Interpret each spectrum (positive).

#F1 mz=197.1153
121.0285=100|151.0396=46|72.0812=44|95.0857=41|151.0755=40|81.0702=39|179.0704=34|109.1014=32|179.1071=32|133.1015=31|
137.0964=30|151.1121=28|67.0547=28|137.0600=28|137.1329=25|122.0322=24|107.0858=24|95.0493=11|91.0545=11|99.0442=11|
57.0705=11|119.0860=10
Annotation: Ion formula probably C9H18NaO3+. This ion alone may not settle the call. Much of the strong signal is not assigned to this ion. RT = 27 s

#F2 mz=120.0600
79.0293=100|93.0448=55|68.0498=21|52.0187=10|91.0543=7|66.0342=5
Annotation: Unknown. RT = 29 s

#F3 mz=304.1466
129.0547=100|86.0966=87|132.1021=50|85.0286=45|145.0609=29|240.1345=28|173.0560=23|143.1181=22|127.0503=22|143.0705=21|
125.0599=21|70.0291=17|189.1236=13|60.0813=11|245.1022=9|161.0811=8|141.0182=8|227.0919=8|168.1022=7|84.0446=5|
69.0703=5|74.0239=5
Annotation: Small ions: 86.0966 C5H12N+, 85.0286 C4H5O2+, 84.0446 C4H6NO+, 74.0239 C2H4NO2+, 70.0291 C3H4NO+, 69.0703 C5H9+, 60.0813 C3H10N+. Often a marker: 86.0966 (leucine or isoleucine immonium), 85.0286 (the acylcarnitine marker); isomers are possible. RT = 49 s

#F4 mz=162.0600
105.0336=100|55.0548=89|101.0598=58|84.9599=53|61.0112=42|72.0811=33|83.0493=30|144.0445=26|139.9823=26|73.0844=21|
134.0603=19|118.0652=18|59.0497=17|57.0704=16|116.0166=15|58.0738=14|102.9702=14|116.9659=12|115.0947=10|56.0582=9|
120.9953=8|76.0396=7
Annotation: Small ions: 83.0493 C5H7O+, 76.0396 C2H6NO2+, 72.0811 C4H10N+, 59.0497 C3H7O+, 57.0704 C4H9+, 55.0548 C4H7+. RT = 51 s

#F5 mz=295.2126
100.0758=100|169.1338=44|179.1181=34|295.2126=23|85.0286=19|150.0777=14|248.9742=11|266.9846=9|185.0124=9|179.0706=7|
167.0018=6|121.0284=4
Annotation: Ion formula probably C15H27N4O2+. RT = 58 s.
Peak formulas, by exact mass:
- 295.2126 precursor
- 179.1181 C10H15N2O+
- 169.1338 C9H17N2O+
- 121.0284 C7H5O2+
- 100.0758 C5H10NO+
- 85.0286 C4H5O2+

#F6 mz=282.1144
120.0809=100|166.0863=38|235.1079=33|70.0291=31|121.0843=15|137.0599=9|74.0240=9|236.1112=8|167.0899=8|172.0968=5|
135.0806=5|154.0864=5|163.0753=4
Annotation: Small ions: 120.0809 C8H10N+, 74.0240 C2H4NO2+, 70.0291 C3H4NO+. Often a marker: 120.0809 (phenylalanine immonium); isomers are possible. RT = 68 s

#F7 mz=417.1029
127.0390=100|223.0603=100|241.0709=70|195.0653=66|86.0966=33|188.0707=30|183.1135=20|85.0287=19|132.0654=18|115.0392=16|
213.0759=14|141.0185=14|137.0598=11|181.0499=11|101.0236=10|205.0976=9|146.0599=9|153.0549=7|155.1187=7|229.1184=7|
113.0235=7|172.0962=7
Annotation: Neutral losses: C6H8O6 to 241.0709. Small ions: 155.1187 C8H15N2O+, 153.0549 C8H9O3+, 132.0654 C5H10NO3+, 115.0392 C5H7O3+, 113.0235 C5H5O3+, 101.0236 C4H5O3+, 86.0966 C5H12N+, 85.0287 C4H5O2+. Often a marker: 86.0966 (leucine or isoleucine immonium); isomers are possible. RT = 70 s

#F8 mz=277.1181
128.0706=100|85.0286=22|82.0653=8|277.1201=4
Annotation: Ion formula probably C14H17N2O4+. A better scan would help confirm this. RT = 75 s.
Peak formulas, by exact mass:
- 277.1201 precursor
- 128.0706 C6H10NO2+
- 85.0286 C4H5O2+
- 82.0653 C5H8N+

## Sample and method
Organism or sample type: Homo sapiens
Instrument: Q Exactive
Study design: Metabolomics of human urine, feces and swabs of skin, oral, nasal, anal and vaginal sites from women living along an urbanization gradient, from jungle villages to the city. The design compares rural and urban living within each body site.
Material: urine
Clinical group: healthy
Extract: methanol
Method: C18 positive ESI, Q Exactive
Dataset: Amerindians UrbanizationGradient
Accession: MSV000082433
